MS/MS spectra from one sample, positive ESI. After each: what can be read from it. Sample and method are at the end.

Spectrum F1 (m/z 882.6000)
183.938 6
283.023 24
287.071 7 C19H11O3+
558.588 5
600.412 5
601.493 5 C35H70O5P+
621.511 20
622.498 100
623.513 15 C38H72O4P+
625.625 5 C44H81O+
627.532 5
640.622 5 C40H82NO4+
683.553 5
697.711 5
723.590 8
724.469 10 C36H71NO11P+
740.534 5
779.618 6
795.502 38 C40H76O13P+ (loss of C5H13N)
796.532 5 C40H79NO12P+ (loss of C5H10O)
822.551 4
824.675 5
836.672 6
846.644 5
847.737 12
854.861 4
864.559 44
865.637 5
Assignment: Probably PI 36:1, C45H85O13P, as [M+NH4]+. This ion alone may not settle the call. Retention time: 1887 s.

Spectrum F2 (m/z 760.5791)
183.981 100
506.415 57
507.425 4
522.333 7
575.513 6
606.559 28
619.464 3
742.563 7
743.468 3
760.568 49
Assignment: Ion formula C42H83NO8P+; adduct and structure open. This scan alone may not settle the call. Retention time: 1906 s.

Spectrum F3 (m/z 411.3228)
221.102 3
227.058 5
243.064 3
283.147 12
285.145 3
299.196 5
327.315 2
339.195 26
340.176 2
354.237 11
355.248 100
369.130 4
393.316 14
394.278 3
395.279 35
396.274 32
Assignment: Ion formula probably C28H43O2+. This scan alone may not settle the call. Some main peaks are unassigned, so the spectrum may be mixed. Retention time: 1910 s.

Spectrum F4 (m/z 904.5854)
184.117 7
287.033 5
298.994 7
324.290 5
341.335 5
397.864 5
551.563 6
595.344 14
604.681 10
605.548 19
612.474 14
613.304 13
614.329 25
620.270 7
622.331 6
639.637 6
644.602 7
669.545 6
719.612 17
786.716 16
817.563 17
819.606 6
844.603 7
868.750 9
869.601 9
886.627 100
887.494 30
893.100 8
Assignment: Ion formula probably C47H87NO13P+. This scan alone may not settle the call. Retention time: 1913 s.

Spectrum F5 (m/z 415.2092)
91.050 3
119.050 100 C8H7O+
126.959 7
133.000 5
143.039 4
151.014 2
247.049 3
259.060 2
270.239 2
277.053 7
279.069 3
295.070 26
298.267 11
299.267 3
359.148 4
397.260 6
Assignment: Ion formula probably C24H31O6+. Retention time: 1915 s.
Candidates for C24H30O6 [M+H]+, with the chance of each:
- 17% Cc1cccc(C(=O)OOC(C)(C)CCC(C)(C)OOC(=O)c2cccc(C)c2)c1
- 83% not listed

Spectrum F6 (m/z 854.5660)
183.999 100 C3H7NO6P+
524.332 2
570.343 4
591.394 5 C38H56O3P+
631.409 3
636.553 4 C39H74NO5+
655.579 44 C47H75O+
669.611 7
676.498 2
818.719 2
835.620 4
836.599 25
837.541 4
Assignment: Tentatively the lipid PC 42:10 (C50H80NO8P, [M+H]+). This scan alone may not settle the call. Retention time: 1916 s.

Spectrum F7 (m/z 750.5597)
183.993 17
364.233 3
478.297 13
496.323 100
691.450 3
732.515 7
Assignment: Ion formula probably C40H81NO9P+. This scan alone may not settle the call. Some main peaks are unassigned, so the spectrum may be mixed. Retention time: 1921 s.

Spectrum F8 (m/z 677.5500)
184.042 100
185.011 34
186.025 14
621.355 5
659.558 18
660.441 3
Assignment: Probably SM 32:0;O2, C37H77N2O6P, as [M+H]+. This scan alone may not settle the call. Retention time: 1927 s.

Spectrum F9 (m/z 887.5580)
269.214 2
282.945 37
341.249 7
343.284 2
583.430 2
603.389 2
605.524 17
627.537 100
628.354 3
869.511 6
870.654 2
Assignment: Ion formula C45H85NaO13P+; adduct and structure open. This scan alone may not settle the call. Retention time: 1942 s.

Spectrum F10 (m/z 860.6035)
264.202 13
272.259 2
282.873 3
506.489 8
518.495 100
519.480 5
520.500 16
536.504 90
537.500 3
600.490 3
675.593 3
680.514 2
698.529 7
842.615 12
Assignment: Ion formula C46H86NO13+; adduct and structure open. This scan alone may not settle the call. Retention time: 1944 s.

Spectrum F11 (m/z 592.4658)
184.010 11
253.227 7
265.173 22
266.297 8
270.263 6
280.163 8
288.250 18
298.279 73
299.313 6
305.239 4
308.978 4
321.175 10
341.312 6
451.388 52 C25H56O4P+
480.316 7
486.404 5 C28H57NO3P+
518.496 7
533.513 6
535.292 15
536.407 100 C28H59NO6P+ (loss of C4H8)
537.375 17
546.518 6
550.477 4
556.344 7
557.519 5
564.487 4
574.454 89 C32H65NO5P+ (loss of H2O)
575.434 35
Assignment: Likely formula C32H66NO6P ([M+H]+, ion C32H67NO6P+). Likely class: Glycerophospholipids. This scan alone may not settle the call. Retention time: 1945 s.

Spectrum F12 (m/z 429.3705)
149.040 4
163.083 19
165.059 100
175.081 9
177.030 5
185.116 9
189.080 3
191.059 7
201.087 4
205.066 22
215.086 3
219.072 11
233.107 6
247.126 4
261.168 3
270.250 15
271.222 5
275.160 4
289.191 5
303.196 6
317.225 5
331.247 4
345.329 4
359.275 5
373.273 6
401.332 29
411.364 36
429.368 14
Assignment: Ion formula probably C29H49O2+. Some main peaks are unassigned, so the spectrum may be mixed. Retention time: 1954 s.

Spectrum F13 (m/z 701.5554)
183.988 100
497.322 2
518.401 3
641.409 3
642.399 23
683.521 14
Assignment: Ion formula probably C39H78N2O6P+. Retention time: 1954 s.

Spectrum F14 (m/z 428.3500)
128.976 3
165.115 3
185.101 49
185.995 4
243.009 3
244.189 3
269.167 9
270.241 100 C16H32NO2+
271.213 5
288.257 7
298.292 7
299.109 11
315.223 5
316.214 9
355.200 12
401.349 4
410.354 5
411.285 5
Assignment: Ion formula probably C28H46NO2+. Retention time: 1959 s.

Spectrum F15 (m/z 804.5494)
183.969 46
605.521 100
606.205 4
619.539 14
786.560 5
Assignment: Ion formula probably C46H79NO8P+. This scan alone may not settle the call. Retention time: 1959 s.

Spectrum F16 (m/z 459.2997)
291.112 3
347.175 28 C20H28O3P+
403.237 100 C24H36O3P+ (loss of C4H8)
459.300 33 precursor
Assignment: Ion formula probably C28H44O3P+. This scan alone may not settle the call. Retention time: 1962 s.
Candidates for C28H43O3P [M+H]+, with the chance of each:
- 26% CCC(C)c1ccc(OP(=O)(CC(C)CC(C)(C)C)Oc2ccc(C(C)CC)cc2)cc1
- 5% CCC(C)c1cccc(OP(=O)(CC(C)CC(C)(C)C)Oc2ccccc2C(C)CC)c1
- 69% not listed

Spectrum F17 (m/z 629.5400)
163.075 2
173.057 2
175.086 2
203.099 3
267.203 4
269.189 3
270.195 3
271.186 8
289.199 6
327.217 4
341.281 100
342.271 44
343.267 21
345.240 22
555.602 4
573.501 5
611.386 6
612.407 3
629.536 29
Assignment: Ion formula probably C41H71O4+. Retention time: 1973 s.

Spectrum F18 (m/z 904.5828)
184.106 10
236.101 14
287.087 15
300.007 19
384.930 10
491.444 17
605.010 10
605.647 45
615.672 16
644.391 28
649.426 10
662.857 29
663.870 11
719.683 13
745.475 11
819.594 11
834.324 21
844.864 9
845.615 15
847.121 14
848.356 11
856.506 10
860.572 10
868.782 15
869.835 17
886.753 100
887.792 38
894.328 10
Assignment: Ion formula probably C47H87NO13P+. Some main peaks are unassigned, so the spectrum may be mixed. Retention time: 1980 s.

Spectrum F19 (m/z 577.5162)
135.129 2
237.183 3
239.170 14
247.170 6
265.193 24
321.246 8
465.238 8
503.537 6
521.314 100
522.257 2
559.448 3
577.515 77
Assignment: Ion formula probably C37H69O4+. This scan alone may not settle the call. Some main peaks are unassigned, so the spectrum may be mixed. Retention time: 1999 s.

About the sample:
Sample origin: Homo sapiens
Instrument: LTQ Orbitrap Velos
Preparation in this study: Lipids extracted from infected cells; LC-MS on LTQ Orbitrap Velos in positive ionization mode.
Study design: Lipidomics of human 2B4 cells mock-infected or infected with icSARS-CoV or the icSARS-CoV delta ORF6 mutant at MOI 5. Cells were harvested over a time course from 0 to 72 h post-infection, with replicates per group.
Run details: method: lipidomics, positive ionization, LTQ Orbitrap Velos; treatment: mock infection; strain: 2B4; time: 36 h post-infection; dose: MOI 5; material: cells
Study: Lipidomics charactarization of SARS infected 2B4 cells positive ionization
